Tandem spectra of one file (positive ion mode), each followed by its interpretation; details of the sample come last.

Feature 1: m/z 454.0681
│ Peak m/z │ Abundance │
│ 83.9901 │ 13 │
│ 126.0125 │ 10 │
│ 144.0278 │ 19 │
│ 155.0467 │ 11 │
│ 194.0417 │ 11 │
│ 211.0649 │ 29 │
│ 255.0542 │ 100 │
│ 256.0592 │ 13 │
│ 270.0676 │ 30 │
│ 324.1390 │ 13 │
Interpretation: [M+H]+ of C13H19N5O9S2, probably SQ 26, CC(NS(=O)(=O)O)C(NC(=O)C(=NOC(C)(C)C(=O)O)c1csc(N)n1)C(=O)O. tR 2.2 min.
Assigned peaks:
  270.0676 C5H12N5O8+
  211.0649 C8H11N4OS+
  126.0125 C4H4N3S+
  83.9901 C3H2NS+
Ranked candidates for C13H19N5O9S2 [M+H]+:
  SQ 26, CC(NS(=O)(=O)O)C(NC(=O)C(=NOC(C)(C)C(=O)O)c1csc(N)n1)C(=O)O, p=0.70
  none of these, p=0.30

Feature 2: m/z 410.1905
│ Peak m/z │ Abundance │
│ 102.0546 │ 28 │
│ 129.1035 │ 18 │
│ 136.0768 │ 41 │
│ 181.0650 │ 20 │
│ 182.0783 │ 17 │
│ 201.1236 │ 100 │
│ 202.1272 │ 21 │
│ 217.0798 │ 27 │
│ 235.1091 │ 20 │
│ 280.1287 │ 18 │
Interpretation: Best ion formula, uncertain: C19H28N3O7+. A better scan would help confirm this. tR 2.8 min.
Assigned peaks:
  280.1287 C13H18N3O4+
  201.1236 C9H17N2O3+
  181.0650 C13H9O+
  102.0546 C4H8NO2+
Ranked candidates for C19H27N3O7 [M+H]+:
  Leu-Asp-Tyr, CC(C)CC(N)C(=O)NC(CC(=O)O)C(=O)NC(Cc1ccc(O)cc1)C(=O)O, p=0.11
  Asp-Leu-Tyr, CC(C)CC(NC(=O)C(N)CC(=O)O)C(=O)NC(Cc1ccc(O)cc1)C(=O)O, p=0.08
  Asp-Ile-Tyr, CCC(C)C(NC(=O)C(N)CC(=O)O)C(=O)NC(Cc1ccc(O)cc1)C(=O)O, p=0.05
  Tyr-Asp-Leu, CC(C)CC(NC(=O)C(CC(=O)O)NC(=O)C(N)Cc1ccc(O)cc1)C(=O)O, p=0.03
  none of these, p=0.73

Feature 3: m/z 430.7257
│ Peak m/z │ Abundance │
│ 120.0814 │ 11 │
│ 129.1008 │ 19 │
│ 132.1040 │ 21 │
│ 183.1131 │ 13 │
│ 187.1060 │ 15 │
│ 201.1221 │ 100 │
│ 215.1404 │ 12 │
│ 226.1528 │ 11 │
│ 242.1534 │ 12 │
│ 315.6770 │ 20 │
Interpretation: Small ions: 120.0814 C8H10N+. No confident formula. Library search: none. tR 2.8 min.

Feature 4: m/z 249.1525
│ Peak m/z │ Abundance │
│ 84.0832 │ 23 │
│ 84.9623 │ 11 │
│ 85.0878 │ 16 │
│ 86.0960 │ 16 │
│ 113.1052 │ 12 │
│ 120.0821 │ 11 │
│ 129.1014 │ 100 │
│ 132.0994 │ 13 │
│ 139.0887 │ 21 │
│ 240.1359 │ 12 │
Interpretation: No confident formula. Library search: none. tR 2.8 min.

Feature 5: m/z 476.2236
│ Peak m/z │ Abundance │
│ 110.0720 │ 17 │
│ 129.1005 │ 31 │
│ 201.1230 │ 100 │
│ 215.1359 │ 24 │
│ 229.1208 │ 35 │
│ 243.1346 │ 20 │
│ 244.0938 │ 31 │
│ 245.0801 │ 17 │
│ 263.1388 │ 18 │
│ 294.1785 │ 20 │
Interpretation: No confident formula. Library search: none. tR 2.9 min.

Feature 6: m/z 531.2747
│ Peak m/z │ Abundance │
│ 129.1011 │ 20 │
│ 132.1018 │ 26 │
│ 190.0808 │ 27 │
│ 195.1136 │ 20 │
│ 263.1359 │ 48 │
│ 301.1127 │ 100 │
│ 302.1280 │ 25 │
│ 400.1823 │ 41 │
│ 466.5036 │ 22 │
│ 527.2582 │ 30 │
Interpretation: Small ions: 132.1018 C6H14NO2+. No confident formula. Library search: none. tR 2.9 min.

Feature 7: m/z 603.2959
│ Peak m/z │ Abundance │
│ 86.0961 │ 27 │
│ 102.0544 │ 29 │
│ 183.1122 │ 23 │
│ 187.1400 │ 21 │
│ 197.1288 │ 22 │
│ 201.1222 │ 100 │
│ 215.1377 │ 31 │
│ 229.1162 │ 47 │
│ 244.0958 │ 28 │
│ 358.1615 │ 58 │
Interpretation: Small ions: 102.0544 C4H8NO2+, 86.0961 C5H12N+. Commonly read as 86.0961 (leucine or isoleucine immonium), though other structures fit. No confident formula. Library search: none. tR 3.1 min.

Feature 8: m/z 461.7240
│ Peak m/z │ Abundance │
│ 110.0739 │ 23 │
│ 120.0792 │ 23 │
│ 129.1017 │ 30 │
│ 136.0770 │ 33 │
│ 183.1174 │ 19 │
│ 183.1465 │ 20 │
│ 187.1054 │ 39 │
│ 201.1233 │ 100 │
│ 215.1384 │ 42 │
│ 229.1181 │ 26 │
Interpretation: No confident formula. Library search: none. tR 3.1 min.

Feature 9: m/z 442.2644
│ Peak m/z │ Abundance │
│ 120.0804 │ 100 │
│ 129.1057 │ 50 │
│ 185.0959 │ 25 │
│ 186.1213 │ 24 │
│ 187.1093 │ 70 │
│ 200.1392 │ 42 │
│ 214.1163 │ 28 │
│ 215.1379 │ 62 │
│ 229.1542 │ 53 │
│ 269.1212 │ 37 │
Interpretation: Small ions: 120.0804 C8H10N+. Commonly read as 120.0804 (phenylalanine immonium), though other structures fit. No confident formula. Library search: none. tR 3.2 min.

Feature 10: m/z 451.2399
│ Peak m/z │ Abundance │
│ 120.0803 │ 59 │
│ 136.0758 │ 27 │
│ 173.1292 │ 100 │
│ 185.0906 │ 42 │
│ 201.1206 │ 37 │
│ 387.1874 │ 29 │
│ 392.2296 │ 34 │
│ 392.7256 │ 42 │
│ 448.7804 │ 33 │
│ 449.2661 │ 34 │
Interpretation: Small ions: 136.0758 C8H10NO+, 120.0803 C8H10N+. Commonly read as 136.0758 (tyrosine immonium), 120.0803 (phenylalanine immonium), though other structures fit. No confident formula. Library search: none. tR 3.3 min.

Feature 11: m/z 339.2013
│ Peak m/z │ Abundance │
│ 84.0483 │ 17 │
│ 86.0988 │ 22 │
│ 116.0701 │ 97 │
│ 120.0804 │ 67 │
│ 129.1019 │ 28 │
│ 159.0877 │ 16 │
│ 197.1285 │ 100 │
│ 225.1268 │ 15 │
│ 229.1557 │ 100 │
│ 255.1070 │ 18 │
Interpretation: Small ions: 120.0804 C8H10N+, 116.0701 C5H10NO2+. Commonly read as 120.0804 (phenylalanine immonium), though other structures fit. No confident formula. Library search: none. tR 3.4 min.

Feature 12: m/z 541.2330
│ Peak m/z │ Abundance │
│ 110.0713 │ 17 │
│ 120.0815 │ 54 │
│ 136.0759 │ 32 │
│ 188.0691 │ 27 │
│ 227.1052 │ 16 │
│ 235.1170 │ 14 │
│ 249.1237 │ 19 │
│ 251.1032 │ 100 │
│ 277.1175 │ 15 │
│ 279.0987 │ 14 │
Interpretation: Small ions: 136.0759 C8H10NO+, 120.0815 C8H10N+, 110.0713 C5H8N3+. Commonly read as 136.0759 (tyrosine immonium), 120.0815 (phenylalanine immonium), 110.0713 (histidine immonium), though other structures fit. No confident formula. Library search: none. tR 3.5 min.

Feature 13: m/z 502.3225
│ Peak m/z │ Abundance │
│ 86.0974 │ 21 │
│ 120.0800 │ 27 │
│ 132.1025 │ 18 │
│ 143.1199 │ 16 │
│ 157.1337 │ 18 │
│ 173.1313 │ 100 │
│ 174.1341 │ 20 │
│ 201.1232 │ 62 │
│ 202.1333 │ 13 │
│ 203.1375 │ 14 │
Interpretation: Best ion formula, uncertain: C23H44N5O7+. tR 3.7 min.
Assigned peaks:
  202.1333 C12H16N3+
  201.1232 C9H17N2O3+
  157.1337 C8H17N2O+
  132.1025 C6H14NO2+
  120.0800 C8H10N+
  86.0974 C5H12N+

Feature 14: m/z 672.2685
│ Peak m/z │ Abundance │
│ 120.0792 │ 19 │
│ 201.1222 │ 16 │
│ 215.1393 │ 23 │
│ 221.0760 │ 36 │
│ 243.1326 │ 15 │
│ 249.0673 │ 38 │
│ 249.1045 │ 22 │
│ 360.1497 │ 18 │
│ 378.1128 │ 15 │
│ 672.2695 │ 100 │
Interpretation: No confident formula. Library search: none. tR 3.7 min.

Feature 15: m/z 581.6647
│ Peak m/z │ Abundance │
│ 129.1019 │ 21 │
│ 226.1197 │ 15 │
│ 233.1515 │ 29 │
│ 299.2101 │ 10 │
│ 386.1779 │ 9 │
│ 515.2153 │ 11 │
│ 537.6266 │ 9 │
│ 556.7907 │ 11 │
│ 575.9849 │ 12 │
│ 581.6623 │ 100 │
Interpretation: No confident formula. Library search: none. tR 3.9 min.

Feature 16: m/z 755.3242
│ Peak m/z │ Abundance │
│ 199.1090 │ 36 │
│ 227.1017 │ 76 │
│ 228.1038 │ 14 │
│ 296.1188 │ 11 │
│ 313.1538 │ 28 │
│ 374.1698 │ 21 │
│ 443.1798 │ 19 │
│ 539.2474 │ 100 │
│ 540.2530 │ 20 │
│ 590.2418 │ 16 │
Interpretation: C36H47N6O12+; most likely C36H46N6O12 as [M+H]+. No structure assigned. Likely class: Polypeptides. A better scan would help confirm this. tR 3.9 min.
Assigned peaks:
  590.2418 C34H32N5O5+
  313.1538 C18H21N2O3+

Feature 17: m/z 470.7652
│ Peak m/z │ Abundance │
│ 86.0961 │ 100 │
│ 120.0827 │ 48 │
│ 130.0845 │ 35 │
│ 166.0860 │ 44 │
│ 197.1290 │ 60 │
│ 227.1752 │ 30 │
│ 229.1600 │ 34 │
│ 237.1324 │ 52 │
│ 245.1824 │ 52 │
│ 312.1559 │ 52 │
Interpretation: Small ions: 86.0961 C5H12N+. Commonly read as 86.0961 (leucine or isoleucine immonium), though other structures fit. No confident formula. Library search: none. tR 4.3 min.

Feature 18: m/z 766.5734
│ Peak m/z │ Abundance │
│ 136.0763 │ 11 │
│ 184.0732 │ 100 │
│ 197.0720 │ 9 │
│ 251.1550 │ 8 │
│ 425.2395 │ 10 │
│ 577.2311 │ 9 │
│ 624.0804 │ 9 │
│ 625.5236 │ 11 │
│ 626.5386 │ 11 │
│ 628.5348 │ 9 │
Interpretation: Best ion formula, uncertain: C44H81NO7P+. Likely class: Glycerophospholipids. tR 7.1 min.
Assigned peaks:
  136.0763 C8H10NO+

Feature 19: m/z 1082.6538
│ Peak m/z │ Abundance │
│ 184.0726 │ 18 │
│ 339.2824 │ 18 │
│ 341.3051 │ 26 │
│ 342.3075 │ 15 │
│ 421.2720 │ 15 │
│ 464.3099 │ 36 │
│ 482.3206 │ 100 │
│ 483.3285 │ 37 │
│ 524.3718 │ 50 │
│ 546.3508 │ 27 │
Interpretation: Best ion formula, uncertain: C49H88N13O14+. tR 7.4 min.
Assigned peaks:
  342.3075 C15H36N9+
  341.3051 C21H41O3+
  339.2824 C12H35N8O3+

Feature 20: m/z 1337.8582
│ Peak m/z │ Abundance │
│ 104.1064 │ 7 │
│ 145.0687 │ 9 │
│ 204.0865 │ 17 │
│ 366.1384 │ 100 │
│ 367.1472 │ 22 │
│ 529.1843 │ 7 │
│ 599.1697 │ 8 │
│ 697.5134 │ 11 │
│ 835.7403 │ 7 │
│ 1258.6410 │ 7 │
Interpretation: Best ion formula, uncertain: C68H125N2O23+. A better scan would help confirm this. tR 7.8 min.
Assigned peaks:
  835.7403 C52H99O7+
  367.1472 C29H19+
  366.1384 C14H24NO10+
  204.0865 C8H14NO5+
  104.1064 C5H14NO+
Ranked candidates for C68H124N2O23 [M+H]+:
  Gb4Cer d18:1/24:1, CCCCCCCCC=CCCCCCCCCCCCCCC(=O)NC(COC1OC(CO)C(OC2OC(CO)C(OC3OC(CO)C(O)C(OC4OC(CO)C(O)C(O)C4NC(C)=O)C3O)C(O)C2O)C(O)C1O)C(O)C=CCCCCCCCCCCCCC, p=0.09
  GA1 d20:0/22:2, CCCCCC=CCC=CCCCCCCCCCCCC(=O)NC(COC1OC(CO)C(OC2OC(CO)C(OC3OC(CO)C(O)C(OC4OC(CO)C(O)C(O)C4O)C3NC(C)=O)C(O)C2O)C(O)C1O)C(O)CCCCCCCCCCCCCCCCC, p=0.06
  GA1 d18:1/24:1, CCCCCCCCC=CCCCCCCCCCCCCCC(=O)NC(COC1OC(CO)C(OC2OC(CO)C(OC3OC(CO)C(O)C(OC4OC(CO)C(O)C(O)C4O)C3NC(C)=O)C(O)C2O)C(O)C1O)C(O)C=CCCCCCCCCCCCCC, p=0.06
  CCCCCCCCC=CCCCCCCCCCCCCCC(=O)NC(COC1OC(CO)C(OC2OC(CO)C(O)C(OC3OC(CO)C(OC4OC(CO)C(O)C(O)C4O)C(O)C3NC(C)=O)C2O)C(O)C1O)C(O)C=CCCCCCCCCCCCCC, p=0.03
  GA1 d20:1/22:1, CCCCCCCCC=CCCCCCCCCCCCC(=O)NC(COC1OC(CO)C(OC2OC(CO)C(OC3OC(CO)C(O)C(OC4OC(CO)C(O)C(O)C4O)C3NC(C)=O)C(O)C2O)C(O)C1O)C(O)C=CCCCCCCCCCCCCCCC, p=0.03
  none of these, p=0.73

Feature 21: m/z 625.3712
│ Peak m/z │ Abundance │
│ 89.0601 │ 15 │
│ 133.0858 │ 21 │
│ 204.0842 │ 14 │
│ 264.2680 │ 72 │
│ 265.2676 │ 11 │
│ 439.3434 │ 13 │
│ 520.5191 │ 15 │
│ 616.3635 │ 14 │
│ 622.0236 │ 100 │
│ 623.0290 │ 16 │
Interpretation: Small ions: 133.0858 C6H13O3+, 89.0601 C4H9O2+. Commonly read as 133.0858 (polyethylene glycol unit), though other structures fit. No confident formula. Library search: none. tR 8.4 min.

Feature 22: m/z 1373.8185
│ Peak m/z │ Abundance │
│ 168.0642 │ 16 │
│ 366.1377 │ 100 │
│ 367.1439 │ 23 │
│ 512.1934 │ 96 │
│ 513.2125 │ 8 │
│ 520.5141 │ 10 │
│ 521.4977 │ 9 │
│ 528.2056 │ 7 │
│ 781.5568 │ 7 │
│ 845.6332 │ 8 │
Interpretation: Best ion formula, uncertain: C66H121N2O27+. A better scan would help confirm this. tR 8.6 min.
Assigned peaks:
  512.1934 C27H30NO9+
  366.1377 C24H18N2O2+•

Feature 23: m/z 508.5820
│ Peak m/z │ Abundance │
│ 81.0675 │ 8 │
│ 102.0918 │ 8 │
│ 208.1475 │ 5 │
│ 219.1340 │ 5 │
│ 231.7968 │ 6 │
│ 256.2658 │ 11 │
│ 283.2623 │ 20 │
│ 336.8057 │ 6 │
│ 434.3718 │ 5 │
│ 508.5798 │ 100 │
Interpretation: Small ions: 102.0918 C5H12NO+. No confident formula. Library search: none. tR 10.1 min.

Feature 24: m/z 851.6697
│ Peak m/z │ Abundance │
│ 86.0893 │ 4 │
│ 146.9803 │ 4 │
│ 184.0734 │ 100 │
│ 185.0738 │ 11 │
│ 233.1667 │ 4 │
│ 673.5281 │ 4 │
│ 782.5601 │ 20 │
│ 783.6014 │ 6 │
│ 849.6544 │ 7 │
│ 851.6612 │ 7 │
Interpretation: [M+H]+ of PC O-42:5, C50H92NO7P. What was isolated is the M+1 isotope of that ion. tR 10.7 min.

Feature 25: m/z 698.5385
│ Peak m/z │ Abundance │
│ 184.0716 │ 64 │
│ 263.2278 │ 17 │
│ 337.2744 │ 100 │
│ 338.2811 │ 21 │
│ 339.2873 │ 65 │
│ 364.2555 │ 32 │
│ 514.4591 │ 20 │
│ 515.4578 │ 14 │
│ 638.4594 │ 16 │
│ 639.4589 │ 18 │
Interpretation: No confident formula. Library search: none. tR 10.8 min.

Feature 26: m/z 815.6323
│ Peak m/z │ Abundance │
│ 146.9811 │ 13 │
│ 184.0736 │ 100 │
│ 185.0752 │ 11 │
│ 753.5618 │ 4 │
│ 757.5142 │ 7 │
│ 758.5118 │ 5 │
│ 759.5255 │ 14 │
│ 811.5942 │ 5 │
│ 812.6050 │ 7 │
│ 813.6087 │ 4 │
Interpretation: [M+H]+ of PC 38:2, C46H88NO8P. What was isolated is the M+1 isotope of that ion. tR 10.8 min.

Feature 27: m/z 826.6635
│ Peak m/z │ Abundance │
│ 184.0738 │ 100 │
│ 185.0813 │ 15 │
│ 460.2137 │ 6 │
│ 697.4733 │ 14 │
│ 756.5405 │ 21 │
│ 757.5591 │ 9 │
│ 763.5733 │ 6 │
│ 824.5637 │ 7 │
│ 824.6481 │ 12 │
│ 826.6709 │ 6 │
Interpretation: C48H93NO7P+; most likely C48H92NO7P as [M+H]+. No structure assigned. Likely class: Glycerophospholipids. A better scan would help confirm this. tR 11.2 min.
Assigned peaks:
  826.6709 C48H93NO7P+ precursor
  185.0813 C9H13O4+

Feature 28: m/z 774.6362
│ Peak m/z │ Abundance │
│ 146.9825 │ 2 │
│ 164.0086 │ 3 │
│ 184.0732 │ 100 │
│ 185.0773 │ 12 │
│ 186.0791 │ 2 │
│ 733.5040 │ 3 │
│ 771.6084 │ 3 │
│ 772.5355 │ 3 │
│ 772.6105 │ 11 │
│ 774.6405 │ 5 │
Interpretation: Tentatively the lipid PC O-36:1 (C44H88NO7P, [M+H]+). A better scan would help confirm this. tR 12.3 min.

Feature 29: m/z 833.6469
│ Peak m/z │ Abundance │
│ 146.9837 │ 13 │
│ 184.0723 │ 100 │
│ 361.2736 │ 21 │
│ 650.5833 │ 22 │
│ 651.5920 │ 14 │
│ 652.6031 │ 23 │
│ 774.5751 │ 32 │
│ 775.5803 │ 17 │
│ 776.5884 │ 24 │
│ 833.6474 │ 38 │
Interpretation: Composition C47H91N2NaO6P+; not identified further. tR 13.2 min.

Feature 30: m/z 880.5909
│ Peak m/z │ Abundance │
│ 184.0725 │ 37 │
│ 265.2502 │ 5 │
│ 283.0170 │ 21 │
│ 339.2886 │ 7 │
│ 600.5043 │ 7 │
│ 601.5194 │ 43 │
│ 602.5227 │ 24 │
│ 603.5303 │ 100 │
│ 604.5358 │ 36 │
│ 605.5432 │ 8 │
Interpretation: Composition C45H87NO13P+; not identified further. tR 13.3 min.

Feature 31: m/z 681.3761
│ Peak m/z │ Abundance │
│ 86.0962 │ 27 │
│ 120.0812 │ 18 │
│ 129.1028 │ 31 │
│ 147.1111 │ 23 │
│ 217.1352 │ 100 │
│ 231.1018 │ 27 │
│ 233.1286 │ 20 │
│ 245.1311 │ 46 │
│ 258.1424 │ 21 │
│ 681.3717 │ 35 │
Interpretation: Small ions: 129.1028 C6H13N2O+, 120.0812 C8H10N+, 86.0962 C5H12N+. Commonly read as 120.0812 (phenylalanine immonium), though other structures fit. No confident formula. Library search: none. tR 13.5 min.

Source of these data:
Organism: Homo sapiens
MS platform: maXis
This injection: clinical group: cystic fibrosis; extract: ethyl acetate and methanol; method: Bruker maXis Impact II, C18 reversed-phase LC-MS/MS; material: sputum
Project: Longitudinal CF Sputum Samples
Keywords: Cystic Fibrosis
